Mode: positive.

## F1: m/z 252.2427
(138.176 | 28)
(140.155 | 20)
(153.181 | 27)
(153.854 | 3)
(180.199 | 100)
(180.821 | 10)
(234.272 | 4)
The ion is C15H30N3+. This scan alone may not settle the call. Some main peaks are unassigned, so the spectrum may be mixed. Elutes at 23.4 min.

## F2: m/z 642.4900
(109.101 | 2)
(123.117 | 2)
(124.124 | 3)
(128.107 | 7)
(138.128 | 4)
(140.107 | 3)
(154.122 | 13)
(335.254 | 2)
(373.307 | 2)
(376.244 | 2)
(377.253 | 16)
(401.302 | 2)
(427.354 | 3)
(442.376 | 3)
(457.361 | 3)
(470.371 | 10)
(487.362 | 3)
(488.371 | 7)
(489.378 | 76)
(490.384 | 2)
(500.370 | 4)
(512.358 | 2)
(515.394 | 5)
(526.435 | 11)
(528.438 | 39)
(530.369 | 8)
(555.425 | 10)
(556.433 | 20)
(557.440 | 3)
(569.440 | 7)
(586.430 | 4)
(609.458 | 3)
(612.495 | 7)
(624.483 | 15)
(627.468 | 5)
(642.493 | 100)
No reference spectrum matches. Ranked ion formulas (unconfirmed): C36H68NO8+ 0.89. The first would be C36H67NO8 as [M+H]+. Assuming C36H68NO8+: assigned ions: 624.483 C36H66NO7+, 586.430 C32H60NO8+, 569.440 C33H61O7+, 557.440 C32H61O7+, 556.433 C35H58NO4+, 555.425 C32H59O7+, 530.369 C28H52NO8+, 528.438 C34H58NO3+, 515.394 C29H55O7+, 489.378 C27H53O7+, 377.253 C19H37O7+, 154.122 C9H16NO+, 138.128 C9H16N+, 128.107 C7H14NO+. Neutral losses: H2O to 624.483. Elutes at 23.5 min.

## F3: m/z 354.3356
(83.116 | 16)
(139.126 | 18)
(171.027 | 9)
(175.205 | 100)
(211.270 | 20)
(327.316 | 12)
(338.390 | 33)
Best ion formula, uncertain: C22H44NO2+. Some main peaks are unassigned, so the spectrum may be mixed. Elutes at 23.7 min.

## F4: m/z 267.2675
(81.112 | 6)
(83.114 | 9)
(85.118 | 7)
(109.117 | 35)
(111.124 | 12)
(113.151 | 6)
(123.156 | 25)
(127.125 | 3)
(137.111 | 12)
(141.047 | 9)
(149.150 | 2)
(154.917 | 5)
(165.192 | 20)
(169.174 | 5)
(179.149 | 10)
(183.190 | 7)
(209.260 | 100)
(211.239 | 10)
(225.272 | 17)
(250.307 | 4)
Best ion formula, uncertain: C18H35O+. This scan alone may not settle the call. Some main peaks are unassigned, so the spectrum may be mixed. Elutes at 23.7 min.

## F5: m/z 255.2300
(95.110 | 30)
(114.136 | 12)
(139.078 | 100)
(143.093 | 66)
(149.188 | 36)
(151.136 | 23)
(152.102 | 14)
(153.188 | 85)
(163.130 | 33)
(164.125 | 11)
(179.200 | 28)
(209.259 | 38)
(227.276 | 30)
Best ion formula, uncertain: C16H31O2+. This scan alone may not settle the call. Some main peaks are unassigned, so the spectrum may be mixed. Elutes at 23.8 min.

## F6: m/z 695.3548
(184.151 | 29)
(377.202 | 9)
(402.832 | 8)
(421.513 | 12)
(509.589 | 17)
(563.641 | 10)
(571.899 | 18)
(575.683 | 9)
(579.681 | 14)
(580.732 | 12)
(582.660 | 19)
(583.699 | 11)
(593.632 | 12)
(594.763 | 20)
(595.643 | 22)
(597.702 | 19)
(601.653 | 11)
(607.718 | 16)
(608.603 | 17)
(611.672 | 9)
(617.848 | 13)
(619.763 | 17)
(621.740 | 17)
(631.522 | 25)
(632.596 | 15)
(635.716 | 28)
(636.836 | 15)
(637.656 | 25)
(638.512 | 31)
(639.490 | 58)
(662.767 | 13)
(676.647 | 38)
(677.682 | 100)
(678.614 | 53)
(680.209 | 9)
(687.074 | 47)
Best ion formula, uncertain: C35H57N2O8P2+. Another ion of the same compound would help confirm this. Some main peaks are unassigned, so the spectrum may be mixed. Elutes at 23.9 min.

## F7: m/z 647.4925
(138.127 | 1)
(140.107 | 1)
(140.142 | 1)
(156.138 | 1)
(333.239 | 1)
(363.273 | 1)
(364.281 | 4) <C20H39NNaO3+>
(380.240 | 6)
(390.297 | 1)
(406.255 | 1) <C21H37NNaO5+>
(417.321 | 1) <C23H45O6+>
(430.328 | 7) <C25H45NNaO3+>
(431.336 | 2) <C24H47O6+>
(432.307 | 1)
(445.362 | 1)
(476.406 | 8)
(488.369 | 5) <C28H51NNaO4+>
(491.388 | 1)
(492.362 | 6) <C27H51NNaO5+>
(502.421 | 4)
(517.397 | 1)
(518.407 | 1)
(519.408 | 1)
(528.398 | 1)
(534.393 | 1)
(535.370 | 25) <C28H52N2NaO6+>
(542.453 | 13)
(544.429 | 1) <C32H59NNaO4+>
(556.422 | 1)
(600.494 | 21)
(615.468 | 1) <C35H64N2NaO5+ loss of CH4O>
(647.495 | 100) <precursor>
Tentatively CCCCCCCCON1C(C)(C)CC(OC(=O)CCCCCCCCC(=O)OC2CC(C)(C)N(O)C(C)(C)C2)CC1(C)C or a related isomer (C36H68N2O6, [M+Na]+). Elutes at 23.9 min.

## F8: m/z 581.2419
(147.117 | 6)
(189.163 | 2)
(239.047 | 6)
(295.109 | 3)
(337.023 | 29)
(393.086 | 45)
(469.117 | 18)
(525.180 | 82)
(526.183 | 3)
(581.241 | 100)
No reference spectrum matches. No formula scored well. Neutral losses: C4H8 to 525.180. Small ions: 147.117 C11H15+. Elutes at 23.9 min.

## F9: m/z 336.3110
(112.062 | 100)
(224.187 | 45) <C11H22N5+>
(336.312 | 38) <precursor>
[M+H]+ of C19H37N5; best candidate, uncertain: CC(C)(C)CC(C)(C)Nc1ncnc(NC(C)(C)CC(C)(C)C)n1. Elutes at 24.0 min.
Structure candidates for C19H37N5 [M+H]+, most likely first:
  CC(C)(C)CC(C)(C)Nc1ncnc(NC(C)(C)CC(C)(C)C)n1 0.51
  2-N,4-N-bis(2-ethylhexyl)-1,3,5-triazine-2,4-diamine, CCCCC(CC)CNc1ncnc(NCC(CC)CCCC)n1 0.06
  CCC(C)(C)C(C)(C)Nc1ncnc(NC(C)(C)C(C)(C)CC)n1 0.03
  something else 0.40

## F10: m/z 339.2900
(93.070 | 18) <C7H9+>
(95.085 | 78) <C7H11+>
(97.065 | 29) <C6H9O+>
(97.101 | 71) <C7H13+>
(107.085 | 44) <C8H11+>
(109.101 | 100) <C8H13+>
(111.117 | 44) <C8H15+>
(112.061 | 42)
(113.064 | 21)
(114.091 | 16)
(121.101 | 50) <C9H13+>
(123.116 | 74) <C9H15+>
(125.059 | 100) <C7H9O2+>
(125.095 | 23) <C8H13O+>
(135.116 | 39) <C10H15+>
(137.132 | 30) <C10H17+>
(139.075 | 15) <C8H11O2+>
(139.112 | 16) <C9H15O+>
(149.059 | 19)
(149.132 | 58) <C11H17+>
(151.111 | 24) <C10H15O+>
(151.148 | 32) <C11H19+>
(153.091 | 27) <C9H13O2+>
(163.148 | 35) <C12H19+>
(167.106 | 25) <C10H15O2+>
(177.163 | 22) <C13H21+>
(191.178 | 16) <C14H23+>
(225.190 | 31)
(226.194 | 19)
(293.283 | 79) <C20H37O+ loss of CH2O2>
(303.304 | 19)
(304.307 | 18)
(321.278 | 38) <C21H37O2+ loss of H2O>
(321.311 | 19)
(322.317 | 17)
(339.289 | 64) <precursor>
Likely formula C21H38O3 ([M+H]+, ion C21H39O3+). Elutes at 24.2 min.

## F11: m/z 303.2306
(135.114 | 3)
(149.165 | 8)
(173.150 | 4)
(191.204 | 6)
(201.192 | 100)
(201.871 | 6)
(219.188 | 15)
Best ion formula, uncertain: C20H31O2+. This scan alone may not settle the call. Some main peaks are unassigned, so the spectrum may be mixed. Elutes at 24.2 min.

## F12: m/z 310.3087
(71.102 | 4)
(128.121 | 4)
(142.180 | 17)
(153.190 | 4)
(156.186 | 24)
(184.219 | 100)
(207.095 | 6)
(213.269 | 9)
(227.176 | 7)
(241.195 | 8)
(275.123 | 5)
Best ion formula, uncertain: C20H40NO+. Elutes at 24.2 min.

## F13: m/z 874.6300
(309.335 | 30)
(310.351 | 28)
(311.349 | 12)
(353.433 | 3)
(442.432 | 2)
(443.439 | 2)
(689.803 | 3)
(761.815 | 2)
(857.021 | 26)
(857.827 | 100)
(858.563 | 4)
Best ion formula, uncertain: C51H89NO8P+. Some main peaks are unassigned, so the spectrum may be mixed. Elutes at 24.2 min.

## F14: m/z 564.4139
(396.300 | 2)
(424.295 | 6) <C26H38N3O2+>
(480.357 | 52) <C30H46N3O2+ loss of C5H8O>
(508.353 | 23) <C31H46N3O3+ loss of C4H8>
(546.404 | 2)
(564.415 | 100) <precursor>
Best ion formula, uncertain: C35H54N3O3+. Elutes at 24.4 min.

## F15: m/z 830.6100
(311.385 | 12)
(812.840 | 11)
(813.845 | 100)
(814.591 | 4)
Best ion formula, uncertain: C42H86NO14+. What was isolated is the M+2 isotope of that ion. Elutes at 24.5 min.

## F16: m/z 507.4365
(283.349 | 28)
(395.462 | 100) <C28H59+>
(396.331 | 4)
(489.585 | 4)
Best ion formula, uncertain: C30H60NaO4+. Elutes at 24.6 min.

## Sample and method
Species: Homo sapiens
Acquired on: LTQ Orbitrap Velos
Preparation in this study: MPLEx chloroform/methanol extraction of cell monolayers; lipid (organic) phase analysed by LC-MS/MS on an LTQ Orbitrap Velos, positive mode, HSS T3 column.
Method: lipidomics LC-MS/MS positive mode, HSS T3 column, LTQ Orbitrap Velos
Time: 0 h
Material: primary human airway epithelial cells
Treatment: mock infection
Project: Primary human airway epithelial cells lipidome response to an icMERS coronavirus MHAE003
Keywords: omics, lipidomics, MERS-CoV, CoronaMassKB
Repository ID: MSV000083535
